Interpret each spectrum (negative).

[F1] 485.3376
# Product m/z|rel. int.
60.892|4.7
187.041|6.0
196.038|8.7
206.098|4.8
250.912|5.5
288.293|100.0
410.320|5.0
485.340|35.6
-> Ranked ion formulas (unconfirmed): C29H45N2O4- (score 0.17, explains 81%). It comes off at 152 s. Collision energy 30.

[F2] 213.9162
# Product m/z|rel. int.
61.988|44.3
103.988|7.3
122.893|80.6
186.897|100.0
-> Reads as inorganic or metal-containing ion. It comes off at 121 s. Collision energy 30.

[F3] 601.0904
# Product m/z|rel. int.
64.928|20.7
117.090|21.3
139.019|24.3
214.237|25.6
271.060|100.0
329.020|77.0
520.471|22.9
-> Ranked ion formulas (unconfirmed): C20H25O21- (score 0.43, explains 66%); C31H22O11P- (score 0.32, explains 66%). It comes off at 256 s. Collision energy 30.

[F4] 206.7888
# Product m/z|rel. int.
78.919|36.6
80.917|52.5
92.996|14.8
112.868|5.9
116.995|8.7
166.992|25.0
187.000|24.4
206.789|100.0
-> Reads as inorganic or metal-containing ion. It comes off at 165 s. Collision energy 30.

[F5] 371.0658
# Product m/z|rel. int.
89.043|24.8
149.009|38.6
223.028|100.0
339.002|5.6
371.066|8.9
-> Ranked ion formulas (unconfirmed): C13H15N4O7S- (score 0.28, explains 85%); C16H14F3N2O3S- (score 0.22, explains 89%); C12H19O11S- (score 0.08, explains 82%). It comes off at 73 s. Collision energy 30.

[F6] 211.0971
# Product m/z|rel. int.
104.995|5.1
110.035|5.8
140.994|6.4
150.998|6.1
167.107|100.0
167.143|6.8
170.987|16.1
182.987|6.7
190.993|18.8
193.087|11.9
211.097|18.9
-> Best ion formula, uncertain: C11H15O4-. It comes off at 78 s. Collision energy 30.
Candidates for C11H16O4 [M-H]-, with the chance of each: Methylenolactocin, C=C1C(=O)OC(CCCCC)C1C(=O)O (0.15); 4-pentyl-3,3a,4,6a-tetrahydrofuro[2,3-c]furan-2,6-dione, CCCCCC1OC(=O)C2OC(=O)CC12 (0.07); none of these (0.78)
Fragment ions: m/z 211.097 precursor; m/z 193.087 C11H13O3-; m/z 167.107 C10H15O2-

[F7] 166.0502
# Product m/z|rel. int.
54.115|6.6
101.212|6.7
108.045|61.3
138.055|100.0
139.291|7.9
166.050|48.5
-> C8H8NO3-; most likely C8H9NO3 as [M-H]-. No structure assigned. It comes off at 130 s. Collision energy 30.
Candidates for C8H9NO3 [M-H]-, with the chance of each: Pyridoxal, Cc1ncc(CO)c(C=O)c1O (0.20); none of these (0.80)
Fragment ions: m/z 166.050 precursor; m/z 138.055 C7H8NO2-; m/z 108.045 C6H6NO-

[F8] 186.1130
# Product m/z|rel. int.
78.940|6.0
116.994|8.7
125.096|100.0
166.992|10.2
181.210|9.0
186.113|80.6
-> C9H16NO3-; most likely C9H17NO3 as [M-H]-. No structure assigned. It comes off at 90 s. Collision energy 30.
Fragment ions: m/z 186.113 precursor; m/z 125.096 C8H13O-

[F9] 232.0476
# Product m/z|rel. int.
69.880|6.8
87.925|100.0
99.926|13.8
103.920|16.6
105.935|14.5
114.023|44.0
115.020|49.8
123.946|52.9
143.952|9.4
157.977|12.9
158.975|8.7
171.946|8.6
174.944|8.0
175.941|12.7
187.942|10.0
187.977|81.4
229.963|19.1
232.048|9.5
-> Reads as inorganic or metal-containing ion. It comes off at 148 s. Collision energy 30.

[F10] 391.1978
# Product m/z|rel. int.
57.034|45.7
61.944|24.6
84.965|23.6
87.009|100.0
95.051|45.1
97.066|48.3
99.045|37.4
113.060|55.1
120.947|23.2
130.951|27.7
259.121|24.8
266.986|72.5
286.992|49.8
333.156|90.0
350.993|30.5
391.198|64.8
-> Not annotated. The spectrum may be mixed. It comes off at 83 s. Collision energy 30.

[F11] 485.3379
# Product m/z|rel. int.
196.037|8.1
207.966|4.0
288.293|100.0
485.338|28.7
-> Ranked ion formulas (unconfirmed): C22H50N2O7P- (score 0.13, explains 91%). It comes off at 90 s. Collision energy 30.

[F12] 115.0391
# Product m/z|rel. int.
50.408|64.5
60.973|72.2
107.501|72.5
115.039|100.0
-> Best ion formula, uncertain: C5H7O3-. This scan alone may not settle the call. Some main peaks are unassigned, so the spectrum may be mixed. It comes off at 135 s. Collision energy 30.

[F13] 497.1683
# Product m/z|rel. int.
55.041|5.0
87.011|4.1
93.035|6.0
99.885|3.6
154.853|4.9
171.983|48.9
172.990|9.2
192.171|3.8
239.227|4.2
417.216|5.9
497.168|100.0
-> C24H33O7S2-; most likely C24H34O7S2 as [M-H]-. No structure assigned. Likely class: Benzene and substituted derivatives. This scan alone may not settle the call. It comes off at 121 s. Collision energy 30.
Candidates for C24H34O7S2 [M-H]-, with the chance of each: 3-dodecyl-4-(4-sulfophenoxy)benzenesulfonic acid, CCCCCCCCCCCCc1cc(S(=O)(=O)O)ccc1Oc1ccc(S(=O)(=O)O)cc1 (0.09); 4-dodecyl-2-(4-sulfophenoxy)benzenesulfonic acid, CCCCCCCCCCCCc1ccc(S(=O)(=O)O)c(Oc2ccc(S(=O)(=O)O)cc2)c1 (0.09); 2-dodecyl-4-(4-sulfophenoxy)benzenesulfonic acid, CCCCCCCCCCCCc1cc(Oc2ccc(S(=O)(=O)O)cc2)ccc1S(=O)(=O)O (0.07); 5-dodecyl-2-(4-sulfophenoxy)benzenesulfonic acid, CCCCCCCCCCCCc1ccc(Oc2ccc(S(=O)(=O)O)cc2)c(S(=O)(=O)O)c1 (0.05); none of these (0.70)
Fragment ions: m/z 497.168 precursor; m/z 172.990 C6H5O4S-; m/z 93.035 C6H5O-

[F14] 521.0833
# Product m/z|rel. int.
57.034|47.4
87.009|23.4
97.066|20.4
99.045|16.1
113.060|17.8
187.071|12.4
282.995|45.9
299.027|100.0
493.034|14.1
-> Unassigned. The spectrum may be mixed. It comes off at 76 s. Collision energy 30.

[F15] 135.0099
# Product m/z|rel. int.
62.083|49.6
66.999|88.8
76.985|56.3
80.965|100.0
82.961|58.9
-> Reads as inorganic or metal-containing ion. The spectrum may be mixed. It comes off at 131 s. Collision energy 30.

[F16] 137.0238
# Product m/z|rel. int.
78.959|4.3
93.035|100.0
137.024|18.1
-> C7H5O3-; most likely C7H6O3 as [M-H]-. No structure assigned. It comes off at 92 s. Collision energy 30.
Candidates for C7H6O3 [M-H]-, with the chance of each: Salicylic acid, O=C(O)c1ccccc1O (0.32); 4-Hydroxybenzoic acid, O=C(O)c1ccc(O)cc1 (0.04); 3-hydroxybenzoic acid, O=C(O)c1cccc(O)c1 (0.04); none of these (0.60)
Fragment ions: m/z 137.024 precursor; m/z 93.035 C6H5O-

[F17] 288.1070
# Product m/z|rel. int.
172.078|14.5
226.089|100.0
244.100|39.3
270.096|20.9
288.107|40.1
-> Ranked ion formulas (unconfirmed): C16H15FNO3- (score 0.16, explains 88%). Precursor loses H2O to 270.096. It comes off at 129 s. Collision energy 30.

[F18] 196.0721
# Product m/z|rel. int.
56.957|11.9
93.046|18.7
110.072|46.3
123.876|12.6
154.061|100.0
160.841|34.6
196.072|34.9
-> [M-H]- of C8H11N3O3; a weak lead is N-Acetylhistidine, CC(=O)NC(Cc1cnc[nH]1)C(=O)O or something close to it. It comes off at 157 s. Collision energy 30.
Candidates for C8H11N3O3 [M-H]-, with the chance of each: N-Acetylhistidine, CC(=O)NC(Cc1cnc[nH]1)C(=O)O (0.43); none of these (0.57)
Fragment ions: m/z 196.072 precursor; m/z 154.061 C6H8N3O2-; m/z 110.072 C5H8N3-; m/z 93.046 C5H5N2-

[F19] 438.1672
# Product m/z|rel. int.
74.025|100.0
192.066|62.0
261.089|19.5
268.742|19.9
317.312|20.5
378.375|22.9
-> Ranked ion formulas (unconfirmed): C23H24N3O6- (score 0.18, explains 62%); C21H29NO7P- (score 0.16, explains 62%). It comes off at 109 s. Collision energy 30.

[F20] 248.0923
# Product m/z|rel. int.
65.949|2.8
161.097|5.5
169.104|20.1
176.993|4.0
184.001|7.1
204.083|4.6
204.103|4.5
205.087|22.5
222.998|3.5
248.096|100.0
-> Precursor loses HNCO to 205.087, CO2 to 204.103. It comes off at 107 s. Collision energy 30.

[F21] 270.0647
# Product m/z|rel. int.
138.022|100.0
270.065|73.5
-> Ranked ion formulas (unconfirmed): C11H13ClN3O3- (score 0.09, explains 73%). Precursor loses C5H8O4 to 138.022. It comes off at 257 s. Collision energy 30.

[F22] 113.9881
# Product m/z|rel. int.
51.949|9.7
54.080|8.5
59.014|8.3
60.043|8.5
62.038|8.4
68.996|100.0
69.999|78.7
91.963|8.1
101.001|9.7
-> Precursor loses CO2 to 69.999. It comes off at 88 s. Collision energy 30.

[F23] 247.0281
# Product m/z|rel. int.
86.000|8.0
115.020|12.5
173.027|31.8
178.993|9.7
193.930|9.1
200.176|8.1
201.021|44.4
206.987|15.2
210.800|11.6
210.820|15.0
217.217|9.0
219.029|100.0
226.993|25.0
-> Best ion formula, uncertain: C12H7O6-. It comes off at 136 s. Collision energy 30.
Fragment ions: m/z 219.029 C11H7O5-

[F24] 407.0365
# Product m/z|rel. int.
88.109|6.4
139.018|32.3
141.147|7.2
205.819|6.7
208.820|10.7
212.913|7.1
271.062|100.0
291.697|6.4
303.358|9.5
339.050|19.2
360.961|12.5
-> Ranked ion formulas (unconfirmed): C17H15N2O6S2- (score 0.13, explains 47%). It comes off at 249 s. Collision energy 30.

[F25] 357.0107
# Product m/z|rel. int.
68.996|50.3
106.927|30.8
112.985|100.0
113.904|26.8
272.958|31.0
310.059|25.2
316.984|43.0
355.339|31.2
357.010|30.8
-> Reads as inorganic or metal-containing ion. It comes off at 87 s. Collision energy 30.

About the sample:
MS platform: Thermo Q Exactive HF hybrid Orbitrap
Sample metadata: run type: pooled QC; material: HEK cells; chromatography: HILIC; XBridge BEH Amide (100 x 2.1mm,2.5um)
Title: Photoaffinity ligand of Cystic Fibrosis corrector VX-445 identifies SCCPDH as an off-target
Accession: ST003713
